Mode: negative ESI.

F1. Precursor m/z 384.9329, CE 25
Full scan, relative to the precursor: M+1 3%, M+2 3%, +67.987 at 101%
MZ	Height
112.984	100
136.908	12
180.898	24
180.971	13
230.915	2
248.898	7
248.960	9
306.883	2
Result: Likely inorganic or metal-containing ion. tR 15.0 min.

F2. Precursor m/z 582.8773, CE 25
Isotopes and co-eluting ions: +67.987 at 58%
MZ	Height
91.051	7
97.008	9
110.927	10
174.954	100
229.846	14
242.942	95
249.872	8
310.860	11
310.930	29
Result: Likely inorganic or metal-containing ion. A better scan would help confirm this. tR 14.7 min.

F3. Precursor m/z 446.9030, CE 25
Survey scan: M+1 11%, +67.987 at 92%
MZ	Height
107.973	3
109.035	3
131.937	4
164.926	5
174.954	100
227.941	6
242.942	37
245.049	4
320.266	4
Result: Likely inorganic or metal-containing ion. A better scan would help confirm this. tR 14.7 min.

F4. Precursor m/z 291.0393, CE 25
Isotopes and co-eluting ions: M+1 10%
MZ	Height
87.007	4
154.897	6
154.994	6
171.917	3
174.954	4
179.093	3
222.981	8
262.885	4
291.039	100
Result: Likely inorganic or metal-containing ion. tR 14.9 min.

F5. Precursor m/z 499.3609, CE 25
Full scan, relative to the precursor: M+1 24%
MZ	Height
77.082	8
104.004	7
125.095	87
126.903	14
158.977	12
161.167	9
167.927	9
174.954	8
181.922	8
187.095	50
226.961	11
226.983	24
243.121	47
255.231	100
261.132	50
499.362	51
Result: Ranked ion formulas (unconfirmed): C22H52N4O6P- 0.31. tR 15.0 min.

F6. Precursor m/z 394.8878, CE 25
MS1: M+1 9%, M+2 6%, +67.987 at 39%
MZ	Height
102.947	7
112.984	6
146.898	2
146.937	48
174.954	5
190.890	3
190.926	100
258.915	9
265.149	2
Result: Likely inorganic or metal-containing ion. tR 14.7 min.

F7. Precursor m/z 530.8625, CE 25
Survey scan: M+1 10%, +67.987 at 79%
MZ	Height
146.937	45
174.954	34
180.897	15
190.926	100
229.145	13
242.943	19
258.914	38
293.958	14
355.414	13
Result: Likely inorganic or metal-containing ion. tR 14.8 min.

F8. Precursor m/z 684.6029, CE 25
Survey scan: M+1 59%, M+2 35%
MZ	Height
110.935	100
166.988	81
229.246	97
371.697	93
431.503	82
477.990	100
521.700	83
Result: Best ion formula, uncertain: C42H83ClNO3-. This ion alone may not settle the call. Much of the strong signal is not assigned to this ion. tR 14.7 min.

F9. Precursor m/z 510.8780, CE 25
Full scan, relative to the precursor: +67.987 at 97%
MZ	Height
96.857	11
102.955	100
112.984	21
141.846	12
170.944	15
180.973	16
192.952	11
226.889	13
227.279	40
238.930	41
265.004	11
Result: Likely inorganic or metal-containing ion. tR 14.8 min.

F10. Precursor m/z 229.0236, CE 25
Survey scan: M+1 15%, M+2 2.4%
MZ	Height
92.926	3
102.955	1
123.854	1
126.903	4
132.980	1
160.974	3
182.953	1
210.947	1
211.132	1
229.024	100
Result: Likely inorganic or metal-containing ion. tR 14.7 min.

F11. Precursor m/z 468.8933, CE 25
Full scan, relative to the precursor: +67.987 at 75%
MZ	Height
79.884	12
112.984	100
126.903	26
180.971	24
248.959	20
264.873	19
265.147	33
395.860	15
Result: Likely inorganic or metal-containing ion. tR 14.9 min.

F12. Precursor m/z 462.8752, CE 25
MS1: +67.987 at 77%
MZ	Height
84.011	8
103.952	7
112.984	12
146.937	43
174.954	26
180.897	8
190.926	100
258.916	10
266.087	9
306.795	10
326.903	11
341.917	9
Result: Likely inorganic or metal-containing ion. tR 15.0 min.

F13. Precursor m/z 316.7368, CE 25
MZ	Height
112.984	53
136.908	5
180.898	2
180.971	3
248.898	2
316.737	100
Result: Likely inorganic or metal-containing ion. The spectrum may be mixed. tR 14.9 min.

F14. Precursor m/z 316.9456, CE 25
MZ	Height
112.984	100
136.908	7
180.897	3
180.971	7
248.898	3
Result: Likely inorganic or metal-containing ion. The spectrum may be mixed. tR 14.8 min.

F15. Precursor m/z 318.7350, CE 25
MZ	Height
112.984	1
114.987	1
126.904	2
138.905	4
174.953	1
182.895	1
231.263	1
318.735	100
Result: Likely inorganic or metal-containing ion. tR 14.7 min.

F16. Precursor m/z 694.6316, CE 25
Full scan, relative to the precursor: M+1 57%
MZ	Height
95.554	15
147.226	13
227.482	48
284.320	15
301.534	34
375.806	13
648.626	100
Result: Composition C43H84NO5-; not identified further. Much of the strong signal is not assigned to this ion. tR 14.7 min.

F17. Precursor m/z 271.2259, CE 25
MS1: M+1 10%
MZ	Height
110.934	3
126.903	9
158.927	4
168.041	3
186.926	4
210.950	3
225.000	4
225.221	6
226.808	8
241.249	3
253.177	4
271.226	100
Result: Best ion formula, uncertain: C16H31O3-. tR 14.8 min.

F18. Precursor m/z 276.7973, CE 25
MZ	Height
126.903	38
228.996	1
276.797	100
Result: Likely inorganic or metal-containing ion. tR 14.7 min.

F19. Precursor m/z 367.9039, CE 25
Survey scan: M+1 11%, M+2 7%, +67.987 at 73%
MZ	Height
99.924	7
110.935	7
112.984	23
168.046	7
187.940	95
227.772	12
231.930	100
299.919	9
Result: Likely inorganic or metal-containing ion. tR 14.7 min.

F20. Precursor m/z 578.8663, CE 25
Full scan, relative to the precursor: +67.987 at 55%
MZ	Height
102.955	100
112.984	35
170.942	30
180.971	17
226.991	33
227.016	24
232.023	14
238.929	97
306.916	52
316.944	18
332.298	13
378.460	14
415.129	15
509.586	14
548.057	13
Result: Likely inorganic or metal-containing ion. tR 14.9 min.

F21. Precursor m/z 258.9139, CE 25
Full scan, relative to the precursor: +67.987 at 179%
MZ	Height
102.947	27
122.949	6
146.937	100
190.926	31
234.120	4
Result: Likely inorganic or metal-containing ion. tR 14.7 min.

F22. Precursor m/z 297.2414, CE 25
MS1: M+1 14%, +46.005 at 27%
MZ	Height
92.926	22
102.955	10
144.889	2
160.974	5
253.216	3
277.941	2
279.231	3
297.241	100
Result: Likely inorganic or metal-containing ion. tR 14.7 min.

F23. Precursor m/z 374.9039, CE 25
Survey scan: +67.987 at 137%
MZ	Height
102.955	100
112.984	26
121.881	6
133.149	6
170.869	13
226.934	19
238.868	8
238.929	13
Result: Likely salt cluster ion: C5H5O10ClNa5-. A better scan would help confirm this. tR 14.9 min.

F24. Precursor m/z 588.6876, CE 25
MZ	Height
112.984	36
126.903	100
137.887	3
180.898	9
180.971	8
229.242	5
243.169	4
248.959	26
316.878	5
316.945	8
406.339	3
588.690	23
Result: Likely inorganic or metal-containing ion. The spectrum may be mixed. tR 15.0 min.

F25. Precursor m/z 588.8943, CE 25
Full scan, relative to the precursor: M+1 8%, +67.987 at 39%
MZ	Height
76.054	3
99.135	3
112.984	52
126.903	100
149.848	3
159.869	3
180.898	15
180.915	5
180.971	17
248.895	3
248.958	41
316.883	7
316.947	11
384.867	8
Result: Likely inorganic or metal-containing ion. tR 14.8 min.

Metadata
Organism or sample type: Mus musculus
Acquired on: Thermo Q Exactive Plus Orbitrap
Study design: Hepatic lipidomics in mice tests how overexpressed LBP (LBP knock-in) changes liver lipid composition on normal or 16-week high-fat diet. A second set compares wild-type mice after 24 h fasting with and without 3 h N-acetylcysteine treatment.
Time: 16 weeks
Treatment: normal diet
Material: liver
Genotype: wild type
Method: negative mode, reversed phase C18
Title: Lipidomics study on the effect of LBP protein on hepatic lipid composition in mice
